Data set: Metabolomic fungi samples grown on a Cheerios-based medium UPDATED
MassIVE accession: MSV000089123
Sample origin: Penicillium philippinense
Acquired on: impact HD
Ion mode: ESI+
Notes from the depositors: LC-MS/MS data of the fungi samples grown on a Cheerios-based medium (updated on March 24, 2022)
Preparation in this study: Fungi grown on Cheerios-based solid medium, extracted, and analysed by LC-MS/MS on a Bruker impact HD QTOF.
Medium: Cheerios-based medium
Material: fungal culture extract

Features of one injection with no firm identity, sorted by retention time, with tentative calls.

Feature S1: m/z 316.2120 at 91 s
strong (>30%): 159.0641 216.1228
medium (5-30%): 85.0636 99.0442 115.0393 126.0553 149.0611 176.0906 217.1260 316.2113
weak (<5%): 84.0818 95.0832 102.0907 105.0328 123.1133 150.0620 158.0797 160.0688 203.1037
[M+H]+ of C16H29NO5; best candidate, uncertain: COC(=O)CCC(=O)OCCN1C(C)(C)CC(O)CC1(C)C.
Peak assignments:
- m/z 316.2113 precursor
- m/z 216.1228 C10H18NO4+
- m/z 176.0906 C7H14NO4+
- m/z 159.0641 C7H11O4+
- m/z 115.0393 C5H7O3+
- m/z 102.0907 C5H12NO+
- m/z 99.0442 C5H7O2+
- m/z 85.0636 C5H9O+
Structure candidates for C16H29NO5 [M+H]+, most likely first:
- COC(=O)CCC(=O)OCCN1C(C)(C)CC(O)CC1(C)C (0.50)
- C=C(CC(=O)OC)OOCCN1C(C)(C)CC(O)CC1(C)C (0.06)
- COC(=O)CCC(=O)OCCN1C(C)(C)CCC(O)C1(C)C (0.03)
- not listed (0.41)

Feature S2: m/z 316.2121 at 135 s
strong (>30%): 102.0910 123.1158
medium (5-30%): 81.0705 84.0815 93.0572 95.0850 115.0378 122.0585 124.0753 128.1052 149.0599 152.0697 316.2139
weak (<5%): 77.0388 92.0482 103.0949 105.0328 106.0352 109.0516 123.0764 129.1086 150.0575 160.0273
Likely formula C16H29NO5 ([M+H]+, ion C16H30NO5+).
Peak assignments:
- m/z 152.0697 C8H10NO2+
- m/z 124.0753 C7H10NO+
- m/z 123.1158 C9H15+
- m/z 122.0585 C7H8NO+
- m/z 115.0378 C5H7O3+
- m/z 102.0910 C5H12NO+
- m/z 95.0850 C7H11+
Structure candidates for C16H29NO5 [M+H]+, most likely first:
- COC(=O)CCC(=O)OCCN1C(C)(C)CC(O)CC1(C)C (0.11)
- CC1(C)CC(OC(=O)CCCC(=O)O)CC(C)(C)N1CCO (in silico) (0.03)
- COC(=O)CCC(=O)OC1CC(C)(C)N(CCO)C(C)(C)C1 (in silico) (0.03)
- not listed (0.83)

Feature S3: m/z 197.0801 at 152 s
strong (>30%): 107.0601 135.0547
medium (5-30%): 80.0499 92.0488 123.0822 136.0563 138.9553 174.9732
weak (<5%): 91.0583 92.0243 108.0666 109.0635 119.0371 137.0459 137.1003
The ion is C10H13O4+. A better scan would help confirm this. Much of the strong signal is not assigned to this ion.

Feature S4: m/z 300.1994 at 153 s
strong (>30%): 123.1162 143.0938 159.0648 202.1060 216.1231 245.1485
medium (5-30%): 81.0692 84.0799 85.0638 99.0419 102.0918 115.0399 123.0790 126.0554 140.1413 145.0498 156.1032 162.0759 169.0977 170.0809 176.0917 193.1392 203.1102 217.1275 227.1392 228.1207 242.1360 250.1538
By mass alone: 123.1162 C9H15+, 84.0799 C5H10N+, 81.0692 C6H9+.

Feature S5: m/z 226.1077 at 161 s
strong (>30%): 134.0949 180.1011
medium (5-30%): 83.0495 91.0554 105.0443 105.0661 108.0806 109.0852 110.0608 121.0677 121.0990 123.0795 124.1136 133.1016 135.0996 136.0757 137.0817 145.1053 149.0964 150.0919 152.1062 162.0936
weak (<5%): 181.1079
Likely formula C11H15NO4 ([M+H]+, ion C11H16NO4+). A better scan would help confirm this.
Peak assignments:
- m/z 180.1011 C10H14NO2+ loss of CH2O2
- m/z 152.1062 C9H14NO+ loss of C2H2O3
- m/z 136.0757 C8H10NO+ loss of C3H6O3
- m/z 134.0949 C9H12N+ loss of C2H4O4
- m/z 123.0795 C8H11O+
- m/z 108.0806 C7H10N+
- m/z 83.0495 C5H7O+

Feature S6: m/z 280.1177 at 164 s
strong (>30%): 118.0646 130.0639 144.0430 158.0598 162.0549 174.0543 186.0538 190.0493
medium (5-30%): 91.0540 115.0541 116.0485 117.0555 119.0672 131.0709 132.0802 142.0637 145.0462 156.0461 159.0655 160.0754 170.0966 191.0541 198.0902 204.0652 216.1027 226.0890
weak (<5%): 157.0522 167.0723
Tentative composition C14H18NO5+.
Peak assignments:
- m/z 204.0652 C11H10NO3+ loss of C3H8O2
- m/z 198.0902 C13H12NO+ loss of CH6O4
- m/z 190.0493 C10H8NO3+ loss of C4H10O2
- m/z 186.0538 C11H8NO2+ loss of C3H10O3
- m/z 174.0543 C10H8NO2+
- m/z 162.0549 C9H8NO2+
- m/z 160.0754 C10H10NO+
- m/z 158.0598 C10H8NO+
- m/z 144.0430 C9H6NO+
- m/z 142.0637 C10H8N+
- m/z 132.0802 C9H10N+
- m/z 130.0639 C9H8N+
- m/z 118.0646 C8H8N+
- m/z 116.0485 C8H6N+
- m/z 115.0541 C9H7+
- m/z 91.0540 C7H7+

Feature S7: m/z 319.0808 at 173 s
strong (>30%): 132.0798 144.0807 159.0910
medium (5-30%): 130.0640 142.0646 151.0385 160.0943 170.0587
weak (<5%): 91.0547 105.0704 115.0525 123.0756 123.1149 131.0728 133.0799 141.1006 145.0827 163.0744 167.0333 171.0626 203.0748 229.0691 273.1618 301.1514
The ion is C16H15O7+. A better scan would help confirm this. Much of the strong signal is not assigned to this ion.

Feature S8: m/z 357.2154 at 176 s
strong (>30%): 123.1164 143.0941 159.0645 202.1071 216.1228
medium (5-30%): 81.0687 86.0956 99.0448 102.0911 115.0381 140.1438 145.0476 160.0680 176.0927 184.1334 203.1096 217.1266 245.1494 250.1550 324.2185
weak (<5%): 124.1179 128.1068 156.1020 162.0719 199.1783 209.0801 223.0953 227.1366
Reads as magnesium adduct ion (MgC17H34N2O2Cl+).

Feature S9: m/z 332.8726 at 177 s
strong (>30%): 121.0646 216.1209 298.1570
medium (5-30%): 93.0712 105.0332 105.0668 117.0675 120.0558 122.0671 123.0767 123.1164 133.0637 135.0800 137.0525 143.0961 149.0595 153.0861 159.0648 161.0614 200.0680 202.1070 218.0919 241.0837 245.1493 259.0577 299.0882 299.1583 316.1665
By mass alone: 123.1164 C9H15+, 121.0646 C8H9O+.

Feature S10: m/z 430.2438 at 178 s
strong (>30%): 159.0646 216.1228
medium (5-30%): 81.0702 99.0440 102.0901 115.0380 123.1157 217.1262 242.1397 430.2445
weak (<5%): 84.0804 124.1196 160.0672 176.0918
Likely COC(=O)CCC(=O)OCCN1C(C)(C)CC(OC(=O)CCC(=O)OC)CC1(C)C (C21H35NO8, [M+H]+). Likely class: Carboxylic acids and derivatives.
Peak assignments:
- m/z 430.2445 precursor
- m/z 216.1228 C10H18NO4+
- m/z 159.0646 C7H11O4+
- m/z 123.1157 C9H15+
- m/z 115.0380 C5H7O3+
- m/z 102.0901 C5H12NO+
- m/z 99.0440 C5H7O2+
- m/z 81.0702 C6H9+
Structure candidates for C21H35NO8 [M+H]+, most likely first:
- COC(=O)CCC(=O)OCCN1C(C)(C)CC(OC(=O)CCC(=O)OC)CC1(C)C (0.78)
- not listed (0.22)

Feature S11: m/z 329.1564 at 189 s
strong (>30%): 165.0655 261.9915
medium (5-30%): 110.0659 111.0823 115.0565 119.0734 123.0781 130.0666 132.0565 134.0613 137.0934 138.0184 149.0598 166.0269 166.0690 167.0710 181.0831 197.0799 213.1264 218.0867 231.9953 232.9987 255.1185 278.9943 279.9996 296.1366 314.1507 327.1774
Unknown.

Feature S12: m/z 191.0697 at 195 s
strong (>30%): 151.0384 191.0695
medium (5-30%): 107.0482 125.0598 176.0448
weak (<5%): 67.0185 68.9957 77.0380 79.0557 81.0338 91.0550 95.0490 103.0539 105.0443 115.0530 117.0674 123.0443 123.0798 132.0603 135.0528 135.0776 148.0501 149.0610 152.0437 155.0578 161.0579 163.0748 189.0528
[M+H]+ of C11H10O3; best candidate, uncertain: Altechromone A, Cc1cc(=O)c2c(C)cc(O)cc2o1. Likely class: Benzopyrans.
Peak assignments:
- m/z 191.0695 precursor
- m/z 176.0448 C10H8O3+•
- m/z 163.0748 C10H11O2+ loss of CO
- m/z 161.0579 C10H9O2+ loss of CH2O
- m/z 151.0384 C8H7O3+ loss of C3H4
- m/z 148.0501 C9H8O2+•
- m/z 125.0598 C7H9O2+ loss of C4H2O
- m/z 107.0482 C7H7O+ loss of C4H4O2
- m/z 103.0539 C8H7+ loss of C3H4O3
- m/z 95.0490 C6H7O+ loss of C5H4O2
- m/z 77.0380 C6H5+
Structure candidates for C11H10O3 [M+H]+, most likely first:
- Altechromone A, Cc1cc(=O)c2c(C)cc(O)cc2o1 (0.52)
- 7-Hydroxy-3,5-dimethyl-1H-isochromen-1-one, Cc1cc2c(C)cc(O)cc2c(=O)o1 (0.07)
- 6-hydroxy-2,7-dimethylchromen-4-one, Cc1cc(=O)c2cc(O)c(C)cc2o1 (0.07)
- 7-hydroxy-2,8-dimethylchromen-4-one, Cc1cc(=O)c2ccc(O)c(C)c2o1 (0.07)
- not listed (0.27)

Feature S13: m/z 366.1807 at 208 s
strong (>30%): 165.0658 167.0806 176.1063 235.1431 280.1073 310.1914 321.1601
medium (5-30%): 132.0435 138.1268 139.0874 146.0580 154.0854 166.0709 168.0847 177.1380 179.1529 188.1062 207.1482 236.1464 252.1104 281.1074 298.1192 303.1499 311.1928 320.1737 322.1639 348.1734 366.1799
Likely Brevianamide A, CC1(C)C2CC34CCCN3C(=O)C2(CC12Nc1ccccc1C2=O)N=C4O or a close isomer (C21H23N3O3, [M+H]+). Likely class: Indoles and derivatives.
Peak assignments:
- m/z 366.1799 precursor
- m/z 320.1737 C20H22N3O+ loss of CH2O2
- m/z 280.1073 C16H14N3O2+ loss of C5H10O
- m/z 252.1104 C15H14N3O+
- m/z 235.1431 C13H19N2O2+
- m/z 207.1482 C12H19N2O+
- m/z 188.1062 C12H14NO+
- m/z 179.1529 C11H19N2+
- m/z 177.1380 C11H17N2+
- m/z 176.1063 C11H14NO+
- m/z 167.0806 C8H11N2O2+
- m/z 165.0658 C8H9N2O2+
- m/z 154.0854 C8H12NO2+
- m/z 138.1268 C9H16N+
- m/z 132.0435 C8H6NO+
Structure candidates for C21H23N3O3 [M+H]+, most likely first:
- Brevianamide A, CC1(C)C2CC34CCCN3C(=O)C2(CC12Nc1ccccc1C2=O)N=C4O (0.46)
- Brevianamide C, CC(C)C1CC23CCCN2C(=O)C1(C=C1Nc2ccccc2C1=O)NC3=O (0.12)
- Brevianamide Y, CC1(C)C2CC34CCCN3C(=O)C2(CC12C(=O)Nc1ccccc12)NC4=O (0.08)
- Brevianamide D, CC(C)C1CC2(C=C3Nc4ccccc4C3=O)NC(=O)C13CCCN3C2=O (0.07)
- not listed (0.27)

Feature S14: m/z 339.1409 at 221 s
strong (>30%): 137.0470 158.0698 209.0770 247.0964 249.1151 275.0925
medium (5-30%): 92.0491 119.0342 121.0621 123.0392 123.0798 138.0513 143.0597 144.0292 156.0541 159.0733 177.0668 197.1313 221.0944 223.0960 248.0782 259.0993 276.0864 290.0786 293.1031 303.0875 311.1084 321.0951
Losses from the precursor: C2H4 to 311.1084. By mass alone: 158.0698 C9H8N3+, 156.0541 C9H6N3+, 143.0597 C9H7N2+, 123.0798 C8H11O+, 92.0491 C6H6N+.

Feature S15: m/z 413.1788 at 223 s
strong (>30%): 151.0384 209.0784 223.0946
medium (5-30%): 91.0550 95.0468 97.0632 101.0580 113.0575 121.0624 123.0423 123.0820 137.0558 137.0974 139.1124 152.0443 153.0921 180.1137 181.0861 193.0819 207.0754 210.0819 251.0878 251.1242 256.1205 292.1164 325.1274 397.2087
Tentative composition C20H29O9+. A better scan would help confirm this.
Peak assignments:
- m/z 325.1274 C16H21O7+ loss of C4H8O2
- m/z 223.0946 C12H15O4+
- m/z 151.0384 C8H7O3+
- m/z 97.0632 C6H9O+

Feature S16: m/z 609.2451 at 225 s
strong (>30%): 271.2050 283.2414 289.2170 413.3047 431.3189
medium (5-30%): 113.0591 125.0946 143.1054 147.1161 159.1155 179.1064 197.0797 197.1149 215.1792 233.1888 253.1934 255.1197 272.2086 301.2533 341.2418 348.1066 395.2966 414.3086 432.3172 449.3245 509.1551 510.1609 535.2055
By mass alone: 159.1155 C12H15+, 147.1161 C11H15+, 113.0591 C6H9O2+.

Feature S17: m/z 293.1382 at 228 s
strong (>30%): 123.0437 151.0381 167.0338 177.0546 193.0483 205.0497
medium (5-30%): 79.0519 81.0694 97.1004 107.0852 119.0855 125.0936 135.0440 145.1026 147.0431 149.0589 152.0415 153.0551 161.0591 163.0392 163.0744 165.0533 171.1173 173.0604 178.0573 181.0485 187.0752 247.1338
The ion is C16H21O5+. Likely class: Macrolides and analogues.
Peak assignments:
- m/z 193.0483 C10H9O4+
- m/z 187.0752 C12H11O2+
- m/z 181.0485 C9H9O4+
- m/z 167.0338 C8H7O4+
- m/z 165.0533 C9H9O3+
- m/z 163.0744 C10H11O2+
- m/z 161.0591 C10H9O2+
- m/z 151.0381 C8H7O3+
- m/z 149.0589 C9H9O2+
- m/z 147.0431 C9H7O2+
- m/z 135.0440 C8H7O2+
- m/z 119.0855 C9H11+
- m/z 107.0852 C8H11+
- m/z 97.1004 C7H13+
- m/z 81.0694 C6H9+

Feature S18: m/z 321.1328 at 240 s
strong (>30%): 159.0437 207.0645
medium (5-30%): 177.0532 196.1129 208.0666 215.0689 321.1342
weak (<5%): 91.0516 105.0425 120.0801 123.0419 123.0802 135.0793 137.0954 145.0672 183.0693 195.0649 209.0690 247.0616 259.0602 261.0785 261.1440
Likely mycophenolic acid, COc1c(C)c2c(c(O)c1CC=C(C)CCC(=O)O)C(=O)OC2 (C17H20O6, [M+H]+).
Peak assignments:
- m/z 321.1342 precursor
- m/z 215.0689 C13H11O3+
- m/z 207.0645 C11H11O4+
- m/z 195.0649 C10H11O4+
- m/z 177.0532 C10H9O3+
- m/z 159.0437 C10H7O2+
- m/z 135.0793 C9H11O+
Structure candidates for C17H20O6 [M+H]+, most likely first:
- mycophenolic acid, COc1c(C)c2c(c(O)c1CC=C(C)CCC(=O)O)C(=O)OC2 (0.80)
- not listed (0.20)

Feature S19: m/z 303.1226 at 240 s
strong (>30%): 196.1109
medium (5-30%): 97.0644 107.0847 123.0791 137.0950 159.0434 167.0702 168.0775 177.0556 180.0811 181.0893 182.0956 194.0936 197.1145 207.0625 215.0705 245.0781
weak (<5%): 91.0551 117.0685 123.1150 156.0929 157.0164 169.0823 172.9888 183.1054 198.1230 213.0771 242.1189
The ion is C17H19O5+. A better scan would help confirm this.
